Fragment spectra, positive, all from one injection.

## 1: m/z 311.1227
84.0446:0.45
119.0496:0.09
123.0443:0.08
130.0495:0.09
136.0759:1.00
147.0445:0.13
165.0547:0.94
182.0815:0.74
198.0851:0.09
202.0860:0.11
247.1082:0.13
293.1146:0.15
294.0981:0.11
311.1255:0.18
[M+H]+ of C14H18N2O6, probably Glutamyltyrosine, NC(CCC(=O)NC(Cc1ccc(O)cc1)C(=O)O)C(=O)O. Likely class: Carboxylic acids and derivatives. Confidence 0.88. Elutes at 0.5 min.
Fragment ions: 84.0446 = C4H6NO+; 119.0496 = C8H7O+; 123.0443 = C7H7O2+; 130.0495 = C5H8NO3+ (*C(=O)CCC(N)C(=O)O); 136.0759 = C8H10NO+ tyrosine immonium; 147.0445 = C9H7O2+; 165.0547 = C9H9O3+ (*C(Cc1ccc(O)cc1)C(=O)O); 182.0815 = C9H12NO3+ (*NC(Cc1ccc(O)cc1)C(=O)O); 202.0860 = C12H12NO2+; 247.1082 = C13H15N2O3+ (loss of CH2O2 + H2O); 294.0981 = C14H16NO6+ (loss of NH3); 311.1255 = precursor
Ranked candidates for C14H18N2O6 [M+H]+: Glutamyltyrosine, NC(CCC(=O)NC(Cc1ccc(O)cc1)C(=O)O)C(=O)O (0.88); other (0.12)

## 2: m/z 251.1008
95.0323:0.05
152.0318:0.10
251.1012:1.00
C10H16N2NaO4+; most likely C10H16N2O4 as [M+Na]+. No structure assigned. Likely class: Carboxylic acids and derivatives. This ion alone may not settle the call. Confidence 0.77. Elutes at 0.9 min.
Fragment ions: 152.0318 = C5H7NNaO3+ (loss of C5H9NO); 251.1012 = precursor

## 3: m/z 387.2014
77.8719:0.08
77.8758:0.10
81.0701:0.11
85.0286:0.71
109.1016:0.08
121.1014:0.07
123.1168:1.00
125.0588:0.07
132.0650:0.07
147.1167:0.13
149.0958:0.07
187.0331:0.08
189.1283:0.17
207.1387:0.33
C19H31O8+; most likely C19H30O8 as [M+H]+. No structure assigned. Confidence 0.88. Elutes at 2.2 min.
Fragment ions: 81.0701 = C6H9+; 85.0286 = C4H5O2+; 109.1016 = C8H13+; 121.1014 = C9H13+; 123.1168 = C9H15+; 147.1167 = C11H15+; 149.0958 = C10H13O+; 189.1283 = C13H17O+; 207.1387 = C13H19O2+
Ranked candidates for C19H30O8 [M+H]+: CC(=O)C=C(O)C1=C(C)CC(OC2OC(CO)C(O)C(O)C2O)CC1(C)C (0.32); CC(=O)C=CC12OC1(C)CC(OC1OC(CO)C(O)C(O)C1O)CC2(C)C (0.11); Citroside A, CC(=O)C=C=C1C(C)(C)CC(O)CC1(C)OC1OC(CO)C(O)C(O)C1O (0.04); other (0.53)

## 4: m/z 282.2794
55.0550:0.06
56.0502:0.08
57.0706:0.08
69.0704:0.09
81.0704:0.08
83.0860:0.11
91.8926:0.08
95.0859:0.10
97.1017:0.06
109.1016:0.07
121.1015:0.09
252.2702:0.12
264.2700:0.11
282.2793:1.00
Composition C18H36NO+; not identified further. Confidence 1.00. Elutes at 5.0 min.
Fragment ions: 55.0550 = C4H7+; 56.0502 = C3H6N+; 57.0706 = C4H9+; 69.0704 = C5H9+; 81.0704 = C6H9+; 83.0860 = C6H11+; 95.0859 = C7H11+; 97.1017 = C7H13+; 109.1016 = C8H13+; 121.1015 = C9H13+; 282.2793 = precursor

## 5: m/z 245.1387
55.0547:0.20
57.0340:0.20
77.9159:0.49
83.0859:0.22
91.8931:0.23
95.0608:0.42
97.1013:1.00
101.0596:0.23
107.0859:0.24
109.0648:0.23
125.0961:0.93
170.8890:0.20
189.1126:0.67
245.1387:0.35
Tentative composition C12H21O5+. Confidence 0.76. Elutes at 5.7 min.
Fragment ions: 55.0547 = C4H7+; 57.0340 = C3H5O+; 83.0859 = C6H11+; 97.1013 = C7H13+; 101.0596 = C5H9O2+; 107.0859 = C8H11+; 109.0648 = C7H9O+; 125.0961 = C8H13O+; 189.1126 = C9H17O4+ (loss of C3H4O); 245.1387 = precursor

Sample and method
Organism or sample type: Homo sapiens
Acquired on: Q Exactive
Material: skin swab
Title: Pharm vs Control Skin study
